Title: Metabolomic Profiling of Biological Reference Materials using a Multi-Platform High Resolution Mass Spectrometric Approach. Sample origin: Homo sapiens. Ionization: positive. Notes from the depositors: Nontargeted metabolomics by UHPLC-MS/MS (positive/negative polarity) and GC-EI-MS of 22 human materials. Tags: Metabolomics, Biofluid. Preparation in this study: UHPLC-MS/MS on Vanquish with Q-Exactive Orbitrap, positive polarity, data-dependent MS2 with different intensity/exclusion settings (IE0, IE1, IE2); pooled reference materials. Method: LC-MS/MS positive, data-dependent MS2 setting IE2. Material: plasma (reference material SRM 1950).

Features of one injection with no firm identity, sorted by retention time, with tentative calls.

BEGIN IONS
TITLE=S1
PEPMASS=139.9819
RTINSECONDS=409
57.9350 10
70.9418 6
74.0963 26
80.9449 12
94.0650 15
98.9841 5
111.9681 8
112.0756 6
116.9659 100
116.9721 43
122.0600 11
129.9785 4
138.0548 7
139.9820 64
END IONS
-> Likely inorganic or metal-containing ion.

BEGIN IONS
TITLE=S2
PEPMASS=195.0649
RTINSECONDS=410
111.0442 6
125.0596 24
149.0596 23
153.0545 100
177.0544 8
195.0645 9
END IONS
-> Tentatively Vanillin acetate, COc1cc(C=O)ccc1OC(C)=O or a related isomer (C10H10O4, [M+H]+).
Ranked candidates for C10H10O4 [M+H]+: Vanillin acetate, COc1cc(C=O)ccc1OC(C)=O: 0.33; (5-formyl-2-methoxyphenyl) acetate, COc1ccc(C=O)cc1OC(C)=O: 0.07; something else: 0.60
Assigned peaks: 111.0442: C6H7O2+; 125.0596: C7H9O2+; 149.0596: C9H9O2+; 153.0545: C8H9O3+; 177.0544: C10H9O3+; 195.0645: precursor

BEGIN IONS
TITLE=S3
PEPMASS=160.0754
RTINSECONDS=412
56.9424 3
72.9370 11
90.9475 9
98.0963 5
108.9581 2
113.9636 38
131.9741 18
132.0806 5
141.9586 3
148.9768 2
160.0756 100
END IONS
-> Ion formula C10H10NO+; adduct and structure open. This scan alone may not settle the call.

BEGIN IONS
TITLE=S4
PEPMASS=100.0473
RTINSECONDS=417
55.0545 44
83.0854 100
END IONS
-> No formula scored well. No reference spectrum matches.

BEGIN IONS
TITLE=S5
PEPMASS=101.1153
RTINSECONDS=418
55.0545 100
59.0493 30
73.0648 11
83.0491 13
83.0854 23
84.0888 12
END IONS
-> Ion formula C6H14N+; adduct and structure open. Class: Organonitrogen compounds. The selected precursor is its M+1 isotope peak.

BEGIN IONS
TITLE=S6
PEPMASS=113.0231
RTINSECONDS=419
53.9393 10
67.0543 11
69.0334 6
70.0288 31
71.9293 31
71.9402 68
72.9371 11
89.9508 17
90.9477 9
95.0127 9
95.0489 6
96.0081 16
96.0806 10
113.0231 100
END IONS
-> Ion C5H5O3+, likely [M+H]+ of C5H4O3; structure open.

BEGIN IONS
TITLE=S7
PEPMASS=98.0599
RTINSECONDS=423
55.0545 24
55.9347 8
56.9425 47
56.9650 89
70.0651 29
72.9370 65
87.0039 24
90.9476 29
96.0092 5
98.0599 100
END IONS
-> Ion formula C5H8NO+; adduct and structure open. Much of the strong signal is not assigned to this ion.

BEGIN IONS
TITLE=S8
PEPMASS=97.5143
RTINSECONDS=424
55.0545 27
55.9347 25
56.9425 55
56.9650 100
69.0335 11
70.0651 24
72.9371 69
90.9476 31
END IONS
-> No formula scored well. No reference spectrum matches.

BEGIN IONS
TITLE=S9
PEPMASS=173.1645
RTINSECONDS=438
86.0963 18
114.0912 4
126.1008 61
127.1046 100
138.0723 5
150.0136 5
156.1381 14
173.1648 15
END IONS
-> Tentative composition C9H21N2O+. Much of the strong signal is not assigned to this ion.

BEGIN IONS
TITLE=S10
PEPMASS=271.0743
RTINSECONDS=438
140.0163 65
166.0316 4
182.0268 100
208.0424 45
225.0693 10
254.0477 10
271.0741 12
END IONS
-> Tentatively 3-(Cystein-S-yl)paracetamol, CC(=O)Nc1ccc(O)c(SCC(N)C(=O)O)c1 (C11H14N2O4S, [M+H]+). Class: Carboxylic acids and derivatives.
Ranked candidates for C11H14N2O4S [M+H]+: 3-(Cystein-S-yl)paracetamol, CC(=O)Nc1ccc(O)c(SCC(N)C(=O)O)c1: 0.64; something else: 0.36
Assigned peaks: 140.0163: C6H6NOS+; 166.0316: C8H8NOS+; 182.0268: C8H8NO2S+; 208.0424: C10H10NO2S+; 225.0693: C10H13N2O2S+; 254.0477: C11H12NO4S+; 271.0741: precursor

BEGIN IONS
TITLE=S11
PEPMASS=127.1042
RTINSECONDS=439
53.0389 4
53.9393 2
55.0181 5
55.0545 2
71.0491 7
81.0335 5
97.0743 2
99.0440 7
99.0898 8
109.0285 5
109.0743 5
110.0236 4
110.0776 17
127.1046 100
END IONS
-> Precursor loses NH3 to 110.0776. No formula scored well. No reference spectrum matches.

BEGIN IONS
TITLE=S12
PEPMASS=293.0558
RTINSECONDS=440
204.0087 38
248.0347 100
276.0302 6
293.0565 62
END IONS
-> [M+Na]+ of C11H14N2O4S, probably 3-(Cystein-S-yl)paracetamol, CC(=O)Nc1ccc(O)c(SCC(N)C(=O)O)c1.
Ranked candidates for C11H14N2O4S [M+Na]+: 3-(Cystein-S-yl)paracetamol, CC(=O)Nc1ccc(O)c(SCC(N)C(=O)O)c1: 0.75; something else: 0.25
Assigned peaks: 204.0087: C8H7NNaO2S+; 248.0347: C10H11NNaO3S+; 276.0302: C11H11NNaO4S+; 293.0565: precursor

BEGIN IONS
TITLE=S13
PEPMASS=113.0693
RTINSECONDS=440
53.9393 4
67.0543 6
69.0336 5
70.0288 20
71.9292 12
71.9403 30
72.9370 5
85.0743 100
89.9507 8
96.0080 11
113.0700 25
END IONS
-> Precursor loses CO to 85.0743. Small ions: 70.0288 C3H4NO+, 67.0543 C5H7+. No formula scored well. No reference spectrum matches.

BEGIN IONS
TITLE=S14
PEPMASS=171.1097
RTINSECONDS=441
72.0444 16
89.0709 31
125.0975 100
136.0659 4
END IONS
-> Small ions: 89.0709 C3H9N2O+. No formula scored well. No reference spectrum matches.

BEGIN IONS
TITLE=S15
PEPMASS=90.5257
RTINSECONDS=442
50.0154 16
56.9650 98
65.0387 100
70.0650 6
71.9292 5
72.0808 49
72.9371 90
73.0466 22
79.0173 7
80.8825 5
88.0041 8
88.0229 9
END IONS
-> No formula scored well. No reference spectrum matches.

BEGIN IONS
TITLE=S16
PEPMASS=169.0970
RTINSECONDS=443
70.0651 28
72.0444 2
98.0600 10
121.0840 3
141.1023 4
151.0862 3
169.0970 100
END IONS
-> [M+H]+ of C8H12N2O2, probably Cyclo(-Ala-Pro), CC1N=C(O)C2CCCN2C1=O. Class: Carboxylic acids and derivatives.
Ranked candidates for C8H12N2O2 [M+H]+: Cyclo(-Ala-Pro), CC1N=C(O)C2CCCN2C1=O: 0.71; something else: 0.29
Assigned peaks: 70.0651: C4H8N+ pyrrolinium (proline/pyrrolidine immonium); 72.0444: C3H6NO+; 98.0600: C5H8NO+; 141.1023: C7H13N2O+; 151.0862: C8H11N2O+; 169.0970: precursor

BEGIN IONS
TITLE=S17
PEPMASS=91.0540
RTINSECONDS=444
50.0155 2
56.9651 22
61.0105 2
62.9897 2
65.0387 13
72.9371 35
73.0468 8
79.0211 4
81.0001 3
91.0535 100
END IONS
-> Tentative composition C7H7+.

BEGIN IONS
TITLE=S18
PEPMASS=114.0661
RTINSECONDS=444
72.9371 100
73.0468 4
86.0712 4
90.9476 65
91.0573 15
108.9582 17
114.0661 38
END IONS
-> Tentative composition C4H8N3O+. This spectrum alone may not be enough to confirm it. Much of the strong signal is not assigned to this ion.

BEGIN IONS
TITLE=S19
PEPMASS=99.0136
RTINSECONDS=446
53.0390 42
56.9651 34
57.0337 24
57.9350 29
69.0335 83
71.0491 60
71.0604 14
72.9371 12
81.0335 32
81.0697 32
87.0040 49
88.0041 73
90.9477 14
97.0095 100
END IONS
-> Small ions: 53.0390 C4H5+. No formula scored well. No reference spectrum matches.

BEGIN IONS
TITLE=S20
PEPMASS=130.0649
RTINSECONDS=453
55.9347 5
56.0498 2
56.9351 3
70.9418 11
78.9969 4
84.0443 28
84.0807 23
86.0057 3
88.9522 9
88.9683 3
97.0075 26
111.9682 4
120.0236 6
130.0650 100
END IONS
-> Tentative composition C9H8N+.

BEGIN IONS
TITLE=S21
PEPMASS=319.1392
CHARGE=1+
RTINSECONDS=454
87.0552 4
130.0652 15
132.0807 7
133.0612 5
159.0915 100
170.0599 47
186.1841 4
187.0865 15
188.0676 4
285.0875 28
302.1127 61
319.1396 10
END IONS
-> [M+H]+ of C15H18N4O4; probably Trp-Asn, NC(=O)CC(NC(=O)C(N)Cc1c[nH]c2ccccc12)C(=O)O or a near isomer.
Ranked candidates for C15H18N4O4 [M+H]+: Trp-Asn, NC(=O)CC(NC(=O)C(N)Cc1c[nH]c2ccccc12)C(=O)O: 0.77; something else: 0.23
Assigned peaks: 87.0552: C3H7N2O+; 130.0652: C9H8N+; 132.0807: C9H10N+; 133.0612: C4H9N2O3+; 159.0915: C10H11N2+; 170.0599: C11H8NO+; 187.0865: C11H11N2O+; 302.1127: C15H16N3O4+; 319.1396: precursor

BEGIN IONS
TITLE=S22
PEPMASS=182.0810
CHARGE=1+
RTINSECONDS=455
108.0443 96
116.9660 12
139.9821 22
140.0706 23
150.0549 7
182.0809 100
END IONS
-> Tentatively N-(4-hydroxy-3-methoxyphenyl)acetamide, COc1cc(NC(C)=O)ccc1O (C9H11NO3, [M+H]+).
Ranked candidates for C9H11NO3 [M+H]+: N-(4-hydroxy-3-methoxyphenyl)acetamide, COc1cc(NC(C)=O)ccc1O: 0.51; N-(3-hydroxy-4-methoxyphenyl)acetamide, COc1ccc(NC(C)=O)cc1O: 0.09; something else: 0.40
Assigned peaks: 108.0443: C6H6NO+; 140.0706: C7H10NO2+; 150.0549: C8H8NO2+; 182.0809: precursor

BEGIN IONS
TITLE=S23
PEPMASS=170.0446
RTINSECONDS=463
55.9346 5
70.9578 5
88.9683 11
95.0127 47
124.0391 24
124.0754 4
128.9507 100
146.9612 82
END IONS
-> Ion formula C7H8NO4+; adduct and structure open. Much of the strong signal is not assigned to this ion.

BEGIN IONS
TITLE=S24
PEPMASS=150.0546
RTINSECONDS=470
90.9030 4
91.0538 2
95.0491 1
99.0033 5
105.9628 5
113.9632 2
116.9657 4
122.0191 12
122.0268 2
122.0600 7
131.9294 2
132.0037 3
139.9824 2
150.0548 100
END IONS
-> Ion formula C8H8NO2+; adduct and structure open.

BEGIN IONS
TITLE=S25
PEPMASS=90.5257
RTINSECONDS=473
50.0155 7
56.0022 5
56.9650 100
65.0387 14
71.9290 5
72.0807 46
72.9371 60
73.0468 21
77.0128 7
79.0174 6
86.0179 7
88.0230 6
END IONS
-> No formula scored well. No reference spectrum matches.

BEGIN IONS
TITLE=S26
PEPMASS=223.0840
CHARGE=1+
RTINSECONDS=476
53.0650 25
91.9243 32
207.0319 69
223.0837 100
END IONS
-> Tentative composition C9H16KN2O2+. Another ion of the same compound would help confirm this.

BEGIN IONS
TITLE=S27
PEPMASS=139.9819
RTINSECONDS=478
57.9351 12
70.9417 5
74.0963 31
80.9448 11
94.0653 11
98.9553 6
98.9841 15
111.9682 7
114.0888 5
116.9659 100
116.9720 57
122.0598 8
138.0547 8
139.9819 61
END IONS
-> Likely inorganic or metal-containing ion.

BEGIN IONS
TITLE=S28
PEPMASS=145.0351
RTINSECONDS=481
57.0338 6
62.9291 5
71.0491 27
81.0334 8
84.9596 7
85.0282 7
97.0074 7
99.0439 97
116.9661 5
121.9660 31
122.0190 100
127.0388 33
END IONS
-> Small ions: 99.0439 C5H7O2+, 85.0282 C4H5O2+, 71.0491 C4H7O+. No formula scored well. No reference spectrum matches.

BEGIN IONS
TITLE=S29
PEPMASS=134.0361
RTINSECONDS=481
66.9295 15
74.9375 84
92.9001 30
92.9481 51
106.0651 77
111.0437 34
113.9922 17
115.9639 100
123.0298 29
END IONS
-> No formula scored well. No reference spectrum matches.
